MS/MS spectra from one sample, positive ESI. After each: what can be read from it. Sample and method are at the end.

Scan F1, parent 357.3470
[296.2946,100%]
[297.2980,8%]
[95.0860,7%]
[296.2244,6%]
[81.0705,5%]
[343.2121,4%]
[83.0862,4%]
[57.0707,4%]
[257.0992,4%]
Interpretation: Tentative composition C21H45N2O2+. RT = 33.9 min

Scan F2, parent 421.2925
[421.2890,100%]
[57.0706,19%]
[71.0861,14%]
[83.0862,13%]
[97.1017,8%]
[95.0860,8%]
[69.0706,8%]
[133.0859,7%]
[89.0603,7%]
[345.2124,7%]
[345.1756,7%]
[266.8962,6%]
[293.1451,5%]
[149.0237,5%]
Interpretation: Low-mass fragments fit 133.0859 C6H13O3+, 97.1017 C7H13+, 95.0860 C7H11+, 89.0603 C4H9O2+, 83.0862 C6H11+, 71.0861 C5H11+, 69.0706 C5H9+. Often a marker: 133.0859 (polyethylene glycol unit), 89.0603 (polyethylene glycol unit); isomers are possible. RT = 33.7 min

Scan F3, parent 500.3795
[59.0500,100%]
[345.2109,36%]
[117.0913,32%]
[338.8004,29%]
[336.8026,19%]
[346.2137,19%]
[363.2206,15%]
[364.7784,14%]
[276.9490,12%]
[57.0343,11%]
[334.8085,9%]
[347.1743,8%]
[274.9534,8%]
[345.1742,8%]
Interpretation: Tentative composition C24H54NO9+. This scan alone may not settle the call. RT = 33.7 min

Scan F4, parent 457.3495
[457.3497,100%] = C24H50NaO6+ (precursor)
[129.0523,8%] = C4H10NaO3+
[59.0498,6%] = C3H7O+
[90.9771,4%]
[222.9363,3%]
[81.0705,2%] = C6H9+
[57.0707,2%] = C4H9+
[95.0859,1%] = C7H11+
[89.0602,1%]
[71.0860,1%] = C5H11+
[83.0861,1%] = C6H11+
[133.0866,1%]
[69.0707,1%] = C5H9+
[247.0313,1%]
Interpretation: Tentative composition C24H50NaO6+. This scan alone may not settle the call. Confidence 0.79. RT = 33.8 min

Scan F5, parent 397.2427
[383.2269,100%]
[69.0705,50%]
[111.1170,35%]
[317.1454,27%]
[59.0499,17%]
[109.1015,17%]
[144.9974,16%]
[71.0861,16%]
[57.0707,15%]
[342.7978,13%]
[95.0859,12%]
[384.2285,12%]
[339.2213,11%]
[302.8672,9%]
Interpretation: Low-mass fragments fit 111.1170 C8H15+, 109.1015 C8H13+, 95.0859 C7H11+, 71.0861 C5H11+, 69.0705 C5H9+. RT = 33.9 min

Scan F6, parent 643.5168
[500.4826,100%] = C34H62NO+
[262.2530,54%] = C18H32N+
[518.4937,29%] = C34H64NO2+
[361.1812,27%]
[280.2631,19%]
[501.4834,14%]
[81.0703,11%] = C6H9+
[59.0498,11%] = C3H7O+
[66.9970,10%]
[95.0858,8%] = C7H11+
[109.1015,8%] = C8H13+
[89.0603,7%]
[66.9932,4%]
Interpretation: [M+H]+ of C36H71N2O5P; a weak lead is CCCCCCCCCC=CCCC=CC(O)C(COP(=O)(O)CCN)NC(=O)CCCCCCCCCCCCCCC or something close to it. Confidence 0.52. RT = 33.9 min.
Chance of each structure for C36H71N2O5P [M+H]+: CCCCCCCCCC=CCCC=CC(O)C(COP(=O)(O)CCN)NC(=O)CCCCCCCCCCCCCCC 0.37; other 0.63

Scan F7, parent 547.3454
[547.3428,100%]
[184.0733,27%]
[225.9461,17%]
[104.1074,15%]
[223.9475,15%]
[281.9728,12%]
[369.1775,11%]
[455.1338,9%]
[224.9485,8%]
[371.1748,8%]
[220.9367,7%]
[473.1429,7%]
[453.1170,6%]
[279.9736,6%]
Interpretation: Low-mass fragments fit 104.1074 C5H14NO+. Often a marker: 104.1074 (choline); isomers are possible. RT = 33.7 min

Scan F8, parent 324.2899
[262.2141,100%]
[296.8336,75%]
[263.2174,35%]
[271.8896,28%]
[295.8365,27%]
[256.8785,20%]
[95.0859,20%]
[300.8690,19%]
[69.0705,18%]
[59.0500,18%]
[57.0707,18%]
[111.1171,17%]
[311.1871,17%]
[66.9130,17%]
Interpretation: Tentative composition C20H38NO2+. Some main peaks are unassigned, so the spectrum may be mixed. RT = 33.7 min

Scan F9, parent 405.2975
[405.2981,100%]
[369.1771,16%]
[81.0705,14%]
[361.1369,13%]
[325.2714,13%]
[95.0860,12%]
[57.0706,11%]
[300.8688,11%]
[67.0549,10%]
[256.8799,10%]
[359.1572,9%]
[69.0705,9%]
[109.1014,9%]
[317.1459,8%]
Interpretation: Low-mass fragments fit 109.1014 C8H13+, 95.0860 C7H11+, 81.0705 C6H9+, 69.0705 C5H9+, 67.0549 C5H7+. RT = 33.8 min

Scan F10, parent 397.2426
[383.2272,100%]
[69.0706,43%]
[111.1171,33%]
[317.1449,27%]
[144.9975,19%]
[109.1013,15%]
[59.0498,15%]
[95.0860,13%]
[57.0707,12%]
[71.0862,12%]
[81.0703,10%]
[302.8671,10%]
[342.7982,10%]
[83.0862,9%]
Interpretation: Low-mass fragments fit 111.1171 C8H15+, 109.1013 C8H13+, 95.0860 C7H11+, 83.0862 C6H11+, 81.0703 C6H9+, 71.0862 C5H11+, 69.0706 C5H9+, 59.0498 C3H7O+. RT = 33.8 min

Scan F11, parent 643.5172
[500.4829,100%] = C34H62NO+
[262.2531,55%] = C18H32N+
[280.2636,22%] = C18H34NO+
[518.4919,22%]
[59.0498,11%] = C3H7O+
[501.4845,11%]
[81.0705,11%] = C6H9+
[95.0859,9%] = C7H11+
[361.1839,7%]
Interpretation: [M+H]+ of C36H71N2O5P; a weak lead is CCCCCCCCCC=CCCC=CC(O)C(COP(=O)(O)CCN)NC(=O)CCCCCCCCCCCCCCC or something close to it. Class: Sphingolipids. Confidence 0.52. RT = 33.7 min.
Chance of each structure for C36H71N2O5P [M+H]+: CCCCCCCCCC=CCCC=CC(O)C(COP(=O)(O)CCN)NC(=O)CCCCCCCCCCCCCCC 0.38; other 0.62

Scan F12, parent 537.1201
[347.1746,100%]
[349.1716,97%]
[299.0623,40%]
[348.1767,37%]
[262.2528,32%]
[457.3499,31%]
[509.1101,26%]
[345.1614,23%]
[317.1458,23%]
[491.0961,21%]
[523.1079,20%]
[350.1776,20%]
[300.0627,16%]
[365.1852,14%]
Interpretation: No confident match or formula. RT = 33.8 min

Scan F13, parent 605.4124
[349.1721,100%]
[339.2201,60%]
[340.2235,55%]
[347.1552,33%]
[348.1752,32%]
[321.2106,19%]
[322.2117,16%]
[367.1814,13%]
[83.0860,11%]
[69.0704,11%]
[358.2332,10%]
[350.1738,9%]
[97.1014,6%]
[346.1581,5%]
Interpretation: Low-mass fragments fit 97.1014 C7H13+, 83.0860 C6H11+, 69.0704 C5H9+. RT = 33.9 min

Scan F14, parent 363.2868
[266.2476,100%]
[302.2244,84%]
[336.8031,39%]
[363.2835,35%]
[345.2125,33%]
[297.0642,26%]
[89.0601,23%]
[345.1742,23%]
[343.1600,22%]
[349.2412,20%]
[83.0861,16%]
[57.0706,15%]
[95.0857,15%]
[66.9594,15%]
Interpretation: Tentative composition C21H40NaO3+. Possibly formed in the source. Some main peaks are unassigned, so the spectrum may be mixed. RT = 33.8 min

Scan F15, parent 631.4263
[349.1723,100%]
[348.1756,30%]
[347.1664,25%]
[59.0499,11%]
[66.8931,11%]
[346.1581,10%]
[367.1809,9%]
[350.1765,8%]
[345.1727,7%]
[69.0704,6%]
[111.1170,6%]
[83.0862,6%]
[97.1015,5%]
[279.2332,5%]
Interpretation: Low-mass fragments fit 111.1170 C8H15+, 97.1015 C7H13+, 83.0862 C6H11+, 69.0704 C5H9+. RT = 33.9 min

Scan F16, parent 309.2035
[309.2033,100%] = C16H30NaO4+ (precursor)
[59.0499,71%] = C3H7O+
[117.0912,11%] = C6H13O2+
[95.0858,7%] = C7H11+
[81.0704,7%] = C6H9+
[221.1507,7%]
[57.0342,6%] = C3H5O+
[294.8352,6%]
[181.0858,6%]
[69.0704,5%] = C5H9+
[111.0421,5%] = C4H8NaO2+
[109.1017,5%] = C8H13+
[67.0550,4%] = C5H7+
[83.0860,4%] = C6H11+
Interpretation: C16H30NaO4+; most likely C16H30O4 as [M+Na]+. No structure assigned. Confidence 0.81. RT = 33.7 min.
Chance of each structure for C16H30O4 [M+Na]+: 3-butanoyloxydodecanoic acid, CCCCCCCCCC(CC(=O)O)OC(=O)CCC 0.16; CCCCCCCCCCC(OC(=O)CCC)C(=O)O (in silico) 0.03; other 0.81

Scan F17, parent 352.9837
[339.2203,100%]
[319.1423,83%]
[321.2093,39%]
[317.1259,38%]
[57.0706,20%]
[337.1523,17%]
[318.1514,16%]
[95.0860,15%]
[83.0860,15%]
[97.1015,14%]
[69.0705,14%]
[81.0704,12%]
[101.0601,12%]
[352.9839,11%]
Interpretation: Low-mass fragments fit 101.0601 C5H9O2+, 97.1015 C7H13+, 95.0860 C7H11+, 83.0860 C6H11+, 81.0704 C6H9+, 69.0705 C5H9+. RT = 33.8 min

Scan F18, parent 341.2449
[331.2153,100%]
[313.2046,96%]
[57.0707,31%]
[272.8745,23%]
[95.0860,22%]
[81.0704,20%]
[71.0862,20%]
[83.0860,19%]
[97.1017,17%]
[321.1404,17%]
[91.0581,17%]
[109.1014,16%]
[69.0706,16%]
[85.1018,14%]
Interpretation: Low-mass fragments fit 109.1014 C8H13+, 97.1017 C7H13+, 95.0860 C7H11+, 85.1018 C6H13+, 83.0860 C6H11+, 81.0704 C6H9+, 71.0862 C5H11+, 69.0706 C5H9+. RT = 33.7 min

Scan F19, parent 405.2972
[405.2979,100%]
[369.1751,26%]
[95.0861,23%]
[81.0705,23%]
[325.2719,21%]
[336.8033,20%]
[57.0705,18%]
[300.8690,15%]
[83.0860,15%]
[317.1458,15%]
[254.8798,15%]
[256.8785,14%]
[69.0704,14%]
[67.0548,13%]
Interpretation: Low-mass fragments fit 95.0861 C7H11+, 83.0860 C6H11+, 81.0705 C6H9+, 69.0704 C5H9+, 67.0548 C5H7+, 57.0705 C4H9+. RT = 33.8 min

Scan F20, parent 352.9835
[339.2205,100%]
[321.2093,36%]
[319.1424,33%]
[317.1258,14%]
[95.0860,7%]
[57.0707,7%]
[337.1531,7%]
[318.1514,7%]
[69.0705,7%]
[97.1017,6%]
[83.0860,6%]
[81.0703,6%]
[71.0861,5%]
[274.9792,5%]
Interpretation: Low-mass fragments fit 97.1017 C7H13+, 95.0860 C7H11+, 83.0860 C6H11+, 81.0703 C6H9+, 71.0861 C5H11+, 69.0705 C5H9+. RT = 33.9 min

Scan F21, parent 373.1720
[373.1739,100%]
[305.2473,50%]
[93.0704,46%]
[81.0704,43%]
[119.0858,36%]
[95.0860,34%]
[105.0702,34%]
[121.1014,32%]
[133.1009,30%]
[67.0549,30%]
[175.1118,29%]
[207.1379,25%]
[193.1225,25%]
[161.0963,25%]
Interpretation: Low-mass fragments fit 121.1014 C9H13+, 119.0858 C9H11+, 105.0702 C8H9+, 95.0860 C7H11+, 93.0704 C7H9+, 81.0704 C6H9+, 67.0549 C5H7+. RT = 33.7 min

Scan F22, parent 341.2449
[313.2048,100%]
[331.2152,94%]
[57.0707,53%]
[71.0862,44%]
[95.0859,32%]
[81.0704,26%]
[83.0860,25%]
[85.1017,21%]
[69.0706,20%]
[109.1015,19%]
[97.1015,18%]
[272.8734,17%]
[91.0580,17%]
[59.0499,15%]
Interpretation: Low-mass fragments fit 109.1015 C8H13+, 97.1015 C7H13+, 95.0859 C7H11+, 85.1017 C6H13+, 83.0860 C6H11+, 81.0704 C6H9+, 71.0862 C5H11+. RT = 33.8 min

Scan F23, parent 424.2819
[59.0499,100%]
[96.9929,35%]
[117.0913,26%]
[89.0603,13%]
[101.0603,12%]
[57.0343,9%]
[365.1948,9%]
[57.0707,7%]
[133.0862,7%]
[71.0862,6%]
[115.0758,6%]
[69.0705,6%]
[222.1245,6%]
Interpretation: Low-mass fragments fit 133.0862 C6H13O3+, 117.0913 C6H13O2+, 115.0758 C6H11O2+, 101.0603 C5H9O2+, 89.0603 C4H9O2+, 71.0862 C5H11+, 69.0705 C5H9+. RT = 33.9 min

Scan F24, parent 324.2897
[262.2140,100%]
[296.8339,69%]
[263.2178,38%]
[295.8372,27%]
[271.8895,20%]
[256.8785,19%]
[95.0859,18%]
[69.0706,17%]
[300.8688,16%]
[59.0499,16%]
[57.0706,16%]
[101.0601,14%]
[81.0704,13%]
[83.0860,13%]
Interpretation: Tentative composition C20H38NO2+. RT = 33.9 min

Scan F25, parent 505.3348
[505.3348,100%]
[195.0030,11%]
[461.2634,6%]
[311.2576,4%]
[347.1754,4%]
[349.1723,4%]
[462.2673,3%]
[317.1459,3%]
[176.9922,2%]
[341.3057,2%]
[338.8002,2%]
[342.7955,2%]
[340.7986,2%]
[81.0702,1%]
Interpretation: Tentative composition C24H50NaO9+. Another ion of the same compound would help confirm this. RT = 33.8 min

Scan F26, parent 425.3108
[59.0500,100%] = C3H7O+
[117.0913,19%] = C6H13O2+
[101.0601,14%] = C5H9O2+
[57.0343,9%] = C3H5O+
[365.1927,7%]
[266.2483,5%]
[57.0707,4%] = C4H9+
Interpretation: [M+H]+ of C21H44O8, probably PPG (7), CC(O)COC(C)COC(C)COC(C)COC(C)COC(C)COC(C)CO. Class: Organooxygen compounds. Confidence 0.71. RT = 33.8 min.
Chance of each structure for C21H44O8 [M+H]+: PPG (7), CC(O)COC(C)COC(C)COC(C)COC(C)COC(C)COC(C)CO 0.71; other 0.29

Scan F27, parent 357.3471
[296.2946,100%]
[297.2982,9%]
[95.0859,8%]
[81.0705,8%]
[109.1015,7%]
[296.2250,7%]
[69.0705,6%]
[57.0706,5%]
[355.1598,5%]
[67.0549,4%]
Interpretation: Tentative composition C21H45N2O2+. This spectrum alone may not be enough to confirm it. RT = 33.8 min

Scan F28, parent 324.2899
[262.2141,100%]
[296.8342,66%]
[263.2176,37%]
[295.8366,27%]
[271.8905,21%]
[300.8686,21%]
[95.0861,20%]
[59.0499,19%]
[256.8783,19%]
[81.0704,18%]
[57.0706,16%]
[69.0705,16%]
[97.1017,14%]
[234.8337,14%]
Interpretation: Tentative composition C20H38NO2+. RT = 33.8 min

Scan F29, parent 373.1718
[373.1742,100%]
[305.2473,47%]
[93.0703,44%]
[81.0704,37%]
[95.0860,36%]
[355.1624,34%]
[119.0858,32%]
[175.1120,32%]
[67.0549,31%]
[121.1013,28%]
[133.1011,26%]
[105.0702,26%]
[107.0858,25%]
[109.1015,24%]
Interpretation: Neutral losses: H2O to 355.1624. Low-mass fragments fit 133.1011 C10H13+, 121.1013 C9H13+, 119.0858 C9H11+, 109.1015 C8H13+, 107.0858 C8H11+, 105.0702 C8H9+, 95.0860 C7H11+, 93.0703 C7H9+, 81.0704 C6H9+, 67.0549 C5H7+. RT = 33.8 min

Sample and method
Sample origin: Bathymodiolus puteoserpentis
MS platform: Q Exactive
Preparation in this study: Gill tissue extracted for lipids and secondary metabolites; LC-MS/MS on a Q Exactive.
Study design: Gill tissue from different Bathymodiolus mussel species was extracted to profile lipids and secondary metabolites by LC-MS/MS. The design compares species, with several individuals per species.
This injection: material: gill tissue
Dataset: Bathymodiolus comp
